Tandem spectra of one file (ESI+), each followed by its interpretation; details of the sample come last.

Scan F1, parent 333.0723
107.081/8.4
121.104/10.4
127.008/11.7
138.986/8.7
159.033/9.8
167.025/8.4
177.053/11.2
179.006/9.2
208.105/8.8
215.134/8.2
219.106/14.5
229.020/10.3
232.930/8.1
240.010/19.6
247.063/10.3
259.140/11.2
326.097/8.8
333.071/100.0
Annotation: Formula candidates: C16H17N2O2S2+ (71% of fragment height). Eluted at 250 s.

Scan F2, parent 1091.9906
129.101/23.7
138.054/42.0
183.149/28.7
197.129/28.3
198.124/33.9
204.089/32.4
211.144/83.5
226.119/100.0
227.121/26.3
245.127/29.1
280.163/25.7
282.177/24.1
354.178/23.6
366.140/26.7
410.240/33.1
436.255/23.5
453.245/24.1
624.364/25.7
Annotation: No annotation. Eluted at 295 s.

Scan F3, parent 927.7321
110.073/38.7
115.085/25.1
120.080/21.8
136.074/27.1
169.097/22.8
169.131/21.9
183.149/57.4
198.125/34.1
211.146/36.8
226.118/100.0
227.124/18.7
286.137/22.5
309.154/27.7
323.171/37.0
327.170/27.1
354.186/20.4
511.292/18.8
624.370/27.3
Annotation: Fragments with one fitting formula: 115.085 C5H11N2O+. Eluted at 299 s.

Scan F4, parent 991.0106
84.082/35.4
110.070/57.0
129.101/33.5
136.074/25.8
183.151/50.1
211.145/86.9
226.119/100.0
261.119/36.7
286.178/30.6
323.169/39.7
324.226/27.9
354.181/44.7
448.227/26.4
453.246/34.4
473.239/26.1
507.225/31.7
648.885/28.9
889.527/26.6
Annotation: Fragments with one fitting formula: 84.082 C5H10N+. Eluted at 301 s.

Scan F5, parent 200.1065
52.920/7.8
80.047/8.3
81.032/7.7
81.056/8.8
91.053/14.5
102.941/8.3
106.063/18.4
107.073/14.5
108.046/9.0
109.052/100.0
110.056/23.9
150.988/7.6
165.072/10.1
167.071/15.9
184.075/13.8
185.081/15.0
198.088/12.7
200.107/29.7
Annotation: Likely formula C13H13NO ([M+H]+, ion C13H14NO+). Eluted at 323 s.
Annotated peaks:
- 81.032 C5H5O+ loss of C8H9N
- 91.053 C7H7+ loss of C6H7NO
- 108.046 C6H6NO+ loss of C7H8
- 184.075 C12H10NO+ loss of CH4
- 200.107 C13H14NO+ precursor
Possible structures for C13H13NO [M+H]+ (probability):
- 0.10 3-(4-methylanilino)phenol, Cc1ccc(Nc2cccc(O)c2)cc1
- 0.04 p-(p-Toluidino)phenol, Cc1ccc(Nc2ccc(O)cc2)cc1
- 0.86 none of these

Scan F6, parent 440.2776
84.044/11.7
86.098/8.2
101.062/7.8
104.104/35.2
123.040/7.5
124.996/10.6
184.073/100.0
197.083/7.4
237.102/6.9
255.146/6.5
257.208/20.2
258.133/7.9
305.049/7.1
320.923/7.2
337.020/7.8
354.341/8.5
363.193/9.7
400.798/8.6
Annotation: Probably LPC 12:0, C20H42NO7P, as [M+H]+. Eluted at 326 s.
Annotated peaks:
- 84.044 C4H6NO+
- 86.098 C5H12N+
- 184.073 C5H15NO4P+
- 197.083 C10H13O4+
- 363.193 C17H32O6P+ loss of C3H11NO

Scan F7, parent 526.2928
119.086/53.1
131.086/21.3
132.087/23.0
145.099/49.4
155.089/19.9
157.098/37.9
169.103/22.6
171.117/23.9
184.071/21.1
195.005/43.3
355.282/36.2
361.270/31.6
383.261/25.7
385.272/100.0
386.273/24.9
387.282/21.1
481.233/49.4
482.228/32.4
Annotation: Tentative composition C27H45NO7P+. Eluted at 383 s.

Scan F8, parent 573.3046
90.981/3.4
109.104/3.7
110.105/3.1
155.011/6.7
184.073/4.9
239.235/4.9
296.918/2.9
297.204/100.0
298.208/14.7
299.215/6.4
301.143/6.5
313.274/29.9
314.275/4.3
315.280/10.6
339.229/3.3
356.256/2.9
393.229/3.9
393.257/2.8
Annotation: Tentative composition C25H50O12P+. The call may need more than this one scan. Eluted at 390 s.
Annotated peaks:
- 155.011 C3H8O5P+
- 239.235 C16H31O+
- 297.204 C17H29O4+
- 313.274 C19H37O3+

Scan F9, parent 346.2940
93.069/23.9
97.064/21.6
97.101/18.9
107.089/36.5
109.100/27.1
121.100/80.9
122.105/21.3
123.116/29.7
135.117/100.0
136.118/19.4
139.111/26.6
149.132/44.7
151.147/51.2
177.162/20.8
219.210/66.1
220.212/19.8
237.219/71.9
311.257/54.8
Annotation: Likely formula C19H36O4 ([M+NH4]+, ion C19H40NO4+). Eluted at 458 s.
Annotated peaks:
- 93.069 C7H9+
- 97.064 C6H9O+
- 97.101 C7H13+
- 121.100 C9H13+
- 123.116 C9H15+
- 135.117 C10H15+
- 139.111 C9H15O+
- 149.132 C11H17+ loss of C8H23NO4
- 151.147 C11H19+ loss of C8H21NO4
- 177.162 C13H21+ loss of C6H19NO4
- 219.210 C16H27+ loss of C3H13NO4
- 311.257 C19H35O3+ loss of H2O + NH3

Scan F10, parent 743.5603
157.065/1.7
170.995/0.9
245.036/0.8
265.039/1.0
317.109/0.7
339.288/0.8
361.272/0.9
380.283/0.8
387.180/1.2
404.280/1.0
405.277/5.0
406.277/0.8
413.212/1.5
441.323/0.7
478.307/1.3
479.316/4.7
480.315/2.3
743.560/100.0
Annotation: Tentative composition C42H80O8P+. Eluted at 500 s.
Annotated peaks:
- 157.065 C11H9O+
- 245.036 C13H10O3P+
- 339.288 C21H39O3+
- 361.272 C23H37O3+
- 479.316 C24H48O7P+
- 743.560 C42H80O8P+ precursor

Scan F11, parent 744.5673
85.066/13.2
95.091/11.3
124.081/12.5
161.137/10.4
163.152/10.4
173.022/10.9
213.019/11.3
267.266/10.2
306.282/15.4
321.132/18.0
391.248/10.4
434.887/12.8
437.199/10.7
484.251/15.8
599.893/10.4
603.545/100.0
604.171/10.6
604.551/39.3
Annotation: Losses from the precursor: C2H8NO4P to 603.545. Fragments with one fitting formula: 85.066 C5H9O+. Eluted at 557 s.

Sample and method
Species: Homo sapiens
Acquired on: maXis
Method: RPLC positive mode, maXis impact HD
Material: breast milk
Dataset: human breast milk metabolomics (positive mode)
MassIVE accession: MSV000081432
